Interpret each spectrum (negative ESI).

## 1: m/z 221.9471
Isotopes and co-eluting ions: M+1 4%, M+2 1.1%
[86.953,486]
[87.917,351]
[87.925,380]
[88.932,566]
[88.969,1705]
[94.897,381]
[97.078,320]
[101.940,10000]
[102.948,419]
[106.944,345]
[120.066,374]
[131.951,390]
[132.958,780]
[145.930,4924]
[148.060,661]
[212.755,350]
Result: Reads as inorganic or metal-containing ion. (p = 0.80). RT = 4.1 min Collision energy 35.

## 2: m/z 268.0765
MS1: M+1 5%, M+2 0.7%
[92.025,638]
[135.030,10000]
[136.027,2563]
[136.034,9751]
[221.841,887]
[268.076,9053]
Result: Likely formula C10H12N4O5 ([M-H]-, ion C10H11N4O5-). The selected precursor is its M+1 isotope peak. (p = 0.90). RT = 4.1 min Collision energy 35.

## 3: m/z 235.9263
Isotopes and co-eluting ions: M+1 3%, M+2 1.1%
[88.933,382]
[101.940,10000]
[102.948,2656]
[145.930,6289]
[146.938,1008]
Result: Reads as inorganic or metal-containing ion. (p = 0.80). RT = 4.2 min Collision energy 35.

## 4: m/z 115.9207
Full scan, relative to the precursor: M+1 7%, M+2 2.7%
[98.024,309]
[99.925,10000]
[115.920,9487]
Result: Reads as inorganic or metal-containing ion. (p = 0.65). RT = 4.2 min Collision energy 35.

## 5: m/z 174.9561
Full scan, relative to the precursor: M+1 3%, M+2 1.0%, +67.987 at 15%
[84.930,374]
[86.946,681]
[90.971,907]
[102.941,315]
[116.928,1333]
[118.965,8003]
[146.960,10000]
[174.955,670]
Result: Reads as calcium adduct ion (CaC3H3O6-). (p = 0.89). RT = 4.2 min Collision energy 35.

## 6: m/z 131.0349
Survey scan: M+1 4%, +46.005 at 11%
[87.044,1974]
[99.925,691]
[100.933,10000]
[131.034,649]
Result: Composition C5H7O4-; not identified further. This scan alone may not settle the call. Some main peaks are unassigned, so the spectrum may be mixed. RT = 4.2 min Collision energy 35.

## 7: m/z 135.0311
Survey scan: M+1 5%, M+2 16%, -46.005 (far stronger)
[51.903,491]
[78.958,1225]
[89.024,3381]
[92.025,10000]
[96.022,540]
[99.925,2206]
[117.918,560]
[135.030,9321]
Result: Composition C5H3N4O-; not identified further. This scan alone may not settle the call. (p = 0.90). RT = 4.2 min Collision energy 35.
Peaks:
92.025 C4H2N3-
135.030 C5H3N4O- (precursor)

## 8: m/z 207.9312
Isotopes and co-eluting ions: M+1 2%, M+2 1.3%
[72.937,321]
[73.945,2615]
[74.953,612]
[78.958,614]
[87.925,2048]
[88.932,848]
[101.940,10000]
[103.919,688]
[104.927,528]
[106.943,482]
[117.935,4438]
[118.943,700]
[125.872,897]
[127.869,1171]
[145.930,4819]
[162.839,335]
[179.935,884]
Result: Reads as inorganic or metal-containing ion. (p = 0.80). RT = 4.2 min Collision energy 35.

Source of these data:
Source: Homo sapiens
Acquired on: Thermo Fusion Tribrid Orbitrap
Study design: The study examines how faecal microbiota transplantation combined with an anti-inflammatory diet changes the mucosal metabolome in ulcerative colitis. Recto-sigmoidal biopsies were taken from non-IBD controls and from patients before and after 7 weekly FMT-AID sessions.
Run details: treatment: none (non-IBD control); material: colon biopsy; clinical group: non-IBD control; sample source: Biopsy; factor: Control
Study: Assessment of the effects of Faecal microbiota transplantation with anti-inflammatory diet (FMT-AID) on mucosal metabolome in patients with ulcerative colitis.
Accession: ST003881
